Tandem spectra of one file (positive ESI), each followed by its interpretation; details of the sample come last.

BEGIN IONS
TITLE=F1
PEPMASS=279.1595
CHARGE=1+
149.0237 999 C8H5O3+
279.1574 88 C16H23O4+ (precursor)
END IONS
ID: [M+H]+ of C16H22O4; a weak lead is Dibutyl phthalate, CCCCOC(=O)c1ccccc1C(=O)OCCCC or something close to it. Class: Benzene and substituted derivatives. Confidence 0.51. RT = 704 s.
Possible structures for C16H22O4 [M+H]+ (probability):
  38% Dibutyl phthalate, CCCCOC(=O)c1ccccc1C(=O)OCCCC
  6% Octyl hydrogen phthalate, CCCCCCCCOC(=O)c1ccccc1C(=O)O
  6% Diisobutyl phthalate, CC(C)COC(=O)c1ccccc1C(=O)OCC(C)C
  50% not listed

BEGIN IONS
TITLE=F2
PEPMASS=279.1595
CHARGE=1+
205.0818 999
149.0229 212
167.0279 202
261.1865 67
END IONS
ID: Composition C16H23O4+; not identified further. This scan alone may not settle the call. Much of the strong signal is not assigned to this ion. RT = 705 s

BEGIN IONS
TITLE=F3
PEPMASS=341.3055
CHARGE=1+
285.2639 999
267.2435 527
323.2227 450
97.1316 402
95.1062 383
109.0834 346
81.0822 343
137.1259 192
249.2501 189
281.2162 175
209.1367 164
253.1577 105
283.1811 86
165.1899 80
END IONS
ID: Ion formula probably C21H41O3+. This scan alone may not settle the call. RT = 706 s

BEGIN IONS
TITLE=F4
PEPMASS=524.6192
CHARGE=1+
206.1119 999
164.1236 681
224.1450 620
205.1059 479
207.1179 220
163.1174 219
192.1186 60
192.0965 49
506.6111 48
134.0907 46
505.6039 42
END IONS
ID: Likely inorganic or metal-containing ion. This scan alone may not settle the call. Confidence 0.78. RT = 708 s

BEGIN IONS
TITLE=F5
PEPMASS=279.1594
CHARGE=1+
149.0237 999 C8H5O3+
279.1573 123 C16H23O4+ (precursor)
END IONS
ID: [M+H]+ of C16H22O4; a weak lead is Dibutyl phthalate, CCCCOC(=O)c1ccccc1C(=O)OCCCC or something close to it. Confidence 0.52. RT = 714 s.
Possible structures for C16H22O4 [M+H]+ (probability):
  52% Dibutyl phthalate, CCCCOC(=O)c1ccccc1C(=O)OCCCC
  7% Diisobutyl phthalate, CC(C)COC(=O)c1ccccc1C(=O)OCC(C)C
  5% MEHP, CCCCC(CC)COC(=O)c1ccccc1C(=O)O
  36% not listed

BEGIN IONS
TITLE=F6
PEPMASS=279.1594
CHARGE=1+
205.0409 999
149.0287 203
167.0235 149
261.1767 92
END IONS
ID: Ion formula probably C16H23O4+. Much of the strong signal is not assigned to this ion. RT = 714 s

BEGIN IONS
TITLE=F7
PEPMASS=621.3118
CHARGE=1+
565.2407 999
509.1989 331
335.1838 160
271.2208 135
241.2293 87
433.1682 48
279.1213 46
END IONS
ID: Composition C33H51O7P2+; not identified further. This scan alone may not settle the call. Much of the strong signal is not assigned to this ion. RT = 721 s

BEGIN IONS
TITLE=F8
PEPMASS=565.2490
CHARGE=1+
509.1866 999 C25H35O7P2+ (C4H8 lost)
223.0527 783 C11H12O3P+
279.1152 701 C15H20O3P+
453.1240 646 C21H27O7P2+
271.2066 456 C19H27O+
565.2493 400 C29H43O7P2+ (precursor)
215.1438 365 C15H19O+
335.1782 237 C19H28O3P+
397.0613 134 C17H19O7P2+
159.0809 129 C11H11O+
377.0930 108 C15H23O7P2+
241.0633 103 C11H14O4P+
213.1645 99 C16H21+
297.1257 93 C15H22O4P+
END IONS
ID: Ion formula probably C29H43O7P2+. Confidence 0.58. RT = 724 s

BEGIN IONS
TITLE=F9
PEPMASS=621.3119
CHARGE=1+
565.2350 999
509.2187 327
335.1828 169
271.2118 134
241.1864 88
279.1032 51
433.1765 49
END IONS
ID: Composition C33H51O7P2+; not identified further. This scan alone may not settle the call. Much of the strong signal is not assigned to this ion. RT = 730 s

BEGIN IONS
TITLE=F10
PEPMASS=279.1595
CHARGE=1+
149.0239 999 C8H5O3+
279.1573 125 C16H23O4+ (precursor)
END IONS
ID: Ion C16H23O4+, likely [M+H]+ of C16H22O4; structure open. Class: Benzene and substituted derivatives. Confidence 0.86. RT = 733 s.
Possible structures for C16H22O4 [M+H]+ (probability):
  35% Dibutyl phthalate, CCCCOC(=O)c1ccccc1C(=O)OCCCC
  7% Diisobutyl phthalate, CC(C)COC(=O)c1ccccc1C(=O)OCC(C)C
  6% Octyl hydrogen phthalate, CCCCCCCCOC(=O)c1ccccc1C(=O)O
  52% not listed

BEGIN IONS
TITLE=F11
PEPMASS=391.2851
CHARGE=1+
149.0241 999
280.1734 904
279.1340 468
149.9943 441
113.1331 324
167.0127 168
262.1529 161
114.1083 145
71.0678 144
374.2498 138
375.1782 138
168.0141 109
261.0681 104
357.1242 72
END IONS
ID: Ion C24H39O4+, likely [M+H]+ of C24H38O4; structure open. RT = 739 s

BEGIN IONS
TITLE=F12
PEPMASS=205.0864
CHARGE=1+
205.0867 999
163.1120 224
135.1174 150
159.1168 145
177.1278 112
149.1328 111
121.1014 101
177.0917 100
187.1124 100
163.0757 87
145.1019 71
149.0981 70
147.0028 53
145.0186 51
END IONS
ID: Ion formula probably C12H13O3+. This scan alone may not settle the call. RT = 740 s

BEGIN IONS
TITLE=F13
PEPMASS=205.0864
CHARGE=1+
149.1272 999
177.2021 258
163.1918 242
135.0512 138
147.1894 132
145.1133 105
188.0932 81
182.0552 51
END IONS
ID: Ion formula probably C12H13O3+. This scan alone may not settle the call. Much of the strong signal is not assigned to this ion. RT = 740 s

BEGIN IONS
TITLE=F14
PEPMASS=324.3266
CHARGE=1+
324.3269 999 C21H42NO+ (precursor)
307.3004 291 C21H39O+ (NH3 lost)
289.2901 286 C21H37+ (H2O + NH3 lost)
97.1012 114 C7H13+
135.1173 102 C10H15+
114.0916 94 C6H12NO+
149.1330 93 C11H17+
111.1171 90 C8H15+
128.1074 80 C7H14NO+
109.1014 77 C8H13+
95.0856 75 C7H11+
163.1486 67 C12H19+
121.1015 63 C9H13+
142.1231 61 C8H16NO+
END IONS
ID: Ion C21H42NO+, likely [M+H]+ of C21H41NO; structure open. Class: Fatty Acyls. Confidence 0.94. RT = 754 s

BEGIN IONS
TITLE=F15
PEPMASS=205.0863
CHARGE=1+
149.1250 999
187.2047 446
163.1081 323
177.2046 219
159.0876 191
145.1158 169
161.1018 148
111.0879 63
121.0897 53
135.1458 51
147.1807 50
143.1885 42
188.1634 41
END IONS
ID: Ion formula probably C12H13O3+. This scan alone may not settle the call. Much of the strong signal is not assigned to this ion. RT = 758 s

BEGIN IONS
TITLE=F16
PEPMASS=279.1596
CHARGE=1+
149.0236 999 C8H5O3+
279.1570 106 C16H23O4+ (precursor)
END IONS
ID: Ion C16H23O4+, likely [M+H]+ of C16H22O4; structure open. Class: Benzene and substituted derivatives. Confidence 0.78. RT = 761 s.
Possible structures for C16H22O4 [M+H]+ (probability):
  30% Dibutyl phthalate, CCCCOC(=O)c1ccccc1C(=O)OCCCC
  7% Diisobutyl phthalate, CC(C)COC(=O)c1ccccc1C(=O)OCC(C)C
  6% Octyl hydrogen phthalate, CCCCCCCCOC(=O)c1ccccc1C(=O)O
  57% not listed

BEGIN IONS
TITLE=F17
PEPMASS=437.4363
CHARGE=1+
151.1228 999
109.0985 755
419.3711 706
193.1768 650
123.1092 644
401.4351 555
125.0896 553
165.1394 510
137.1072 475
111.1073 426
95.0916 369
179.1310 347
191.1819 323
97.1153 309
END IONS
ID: Composition C29H57O2+; not identified further. This scan alone may not settle the call. Much of the strong signal is not assigned to this ion. RT = 765 s

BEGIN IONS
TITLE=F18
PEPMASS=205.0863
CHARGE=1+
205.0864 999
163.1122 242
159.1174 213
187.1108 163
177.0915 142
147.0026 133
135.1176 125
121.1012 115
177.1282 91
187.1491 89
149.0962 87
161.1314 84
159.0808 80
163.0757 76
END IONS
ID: Ion formula probably C12H13O3+. This scan alone may not settle the call. RT = 766 s

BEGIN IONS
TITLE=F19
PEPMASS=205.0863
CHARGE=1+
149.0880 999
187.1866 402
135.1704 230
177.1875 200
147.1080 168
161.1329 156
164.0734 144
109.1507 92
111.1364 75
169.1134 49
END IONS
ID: Ion formula probably C12H13O3+. This scan alone may not settle the call. Much of the strong signal is not assigned to this ion. RT = 767 s

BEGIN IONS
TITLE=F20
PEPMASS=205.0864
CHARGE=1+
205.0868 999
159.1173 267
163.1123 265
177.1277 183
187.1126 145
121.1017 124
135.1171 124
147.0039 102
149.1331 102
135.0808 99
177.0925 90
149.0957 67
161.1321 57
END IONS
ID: Ion formula probably C12H13O3+. This scan alone may not settle the call. RT = 776 s

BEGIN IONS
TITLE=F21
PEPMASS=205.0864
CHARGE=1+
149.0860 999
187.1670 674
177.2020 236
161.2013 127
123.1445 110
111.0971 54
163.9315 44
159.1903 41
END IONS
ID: Ion formula probably C12H13O3+. This scan alone may not settle the call. Much of the strong signal is not assigned to this ion. RT = 778 s

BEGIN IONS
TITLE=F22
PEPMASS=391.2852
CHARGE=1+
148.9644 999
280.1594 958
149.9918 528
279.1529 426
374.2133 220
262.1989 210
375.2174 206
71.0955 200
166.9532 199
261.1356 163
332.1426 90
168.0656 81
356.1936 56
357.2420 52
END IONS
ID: Ion formula probably C24H39O4+. This scan alone may not settle the call. Much of the strong signal is not assigned to this ion. RT = 779 s

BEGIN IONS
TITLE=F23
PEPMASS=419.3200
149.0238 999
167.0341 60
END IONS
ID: Formula candidates: C23H47O4S+ (score 0.18, explains 51%). RT = 780 s

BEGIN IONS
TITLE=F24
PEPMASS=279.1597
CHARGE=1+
149.0237 999 C8H5O3+
279.1571 115 C16H23O4+ (precursor)
END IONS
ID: [M+H]+ of C16H22O4; a weak lead is Dibutyl phthalate, CCCCOC(=O)c1ccccc1C(=O)OCCCC or something close to it. Class: Benzene and substituted derivatives. Confidence 0.51. RT = 783 s.
Possible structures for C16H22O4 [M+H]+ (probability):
  51% Dibutyl phthalate, CCCCOC(=O)c1ccccc1C(=O)OCCCC
  7% Diisobutyl phthalate, CC(C)COC(=O)c1ccccc1C(=O)OCC(C)C
  5% MEHP, CCCCC(CC)COC(=O)c1ccccc1C(=O)O
  37% not listed

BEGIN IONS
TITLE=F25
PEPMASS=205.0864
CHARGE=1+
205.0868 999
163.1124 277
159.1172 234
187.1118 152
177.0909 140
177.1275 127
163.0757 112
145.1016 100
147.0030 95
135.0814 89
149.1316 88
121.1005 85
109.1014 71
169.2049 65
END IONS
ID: Ion formula probably C12H13O3+. This scan alone may not settle the call. RT = 787 s

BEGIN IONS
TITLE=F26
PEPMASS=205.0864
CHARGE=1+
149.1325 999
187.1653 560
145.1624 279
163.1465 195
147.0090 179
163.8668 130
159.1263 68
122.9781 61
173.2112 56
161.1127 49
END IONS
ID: Ion formula probably C12H13O3+. This scan alone may not settle the call. Much of the strong signal is not assigned to this ion. RT = 788 s

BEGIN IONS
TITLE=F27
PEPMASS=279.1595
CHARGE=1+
149.0237 999 C8H5O3+
279.1562 104
END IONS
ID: [M+H]+ of C16H22O4; a weak lead is Dibutyl phthalate, CCCCOC(=O)c1ccccc1C(=O)OCCCC or something close to it. Class: Benzene and substituted derivatives. Confidence 0.52. RT = 792 s.
Possible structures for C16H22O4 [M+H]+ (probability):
  52% Dibutyl phthalate, CCCCOC(=O)c1ccccc1C(=O)OCCCC
  7% Diisobutyl phthalate, CC(C)COC(=O)c1ccccc1C(=O)OCC(C)C
  5% Octyl hydrogen phthalate, CCCCCCCCOC(=O)c1ccccc1C(=O)O
  36% not listed

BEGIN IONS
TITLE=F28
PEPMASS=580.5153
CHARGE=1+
133.0862 999
283.1756 630 C12H27O7+
177.1125 358
239.1493 107 C10H23O6+
195.1231 95 C8H19O5+
184.0736 76
423.3329 43 C22H47O7+
END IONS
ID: Ion C32H70NO7+, likely [M+NH4]+ of C32H66O7; structure open. Class: Organooxygen compounds. Confidence 0.74. RT = 794 s.
Possible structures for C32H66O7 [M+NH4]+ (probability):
  28% CCCCCCCCCCOCCOCCOCCOCCOCCOCCOCCCCCCCCCC
  6% CCCCCCCCCCCCCCCCCCCCOCCOCCOCCOCCOCCOCCO (in silico)
  66% not listed

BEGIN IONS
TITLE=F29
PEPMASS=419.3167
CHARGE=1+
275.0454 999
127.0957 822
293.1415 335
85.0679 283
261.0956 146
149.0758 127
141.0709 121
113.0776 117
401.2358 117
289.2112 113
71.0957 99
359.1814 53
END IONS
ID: Ion formula probably C26H43O4+. This scan alone may not settle the call. Much of the strong signal is not assigned to this ion. RT = 797 s

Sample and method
Organism: Homo sapiens
MS platform: LTQ Velos ETD
Clinical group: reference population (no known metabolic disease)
Method: lipidomics LC-MS/MS positive mode
Material: cerebrospinal fluid
Data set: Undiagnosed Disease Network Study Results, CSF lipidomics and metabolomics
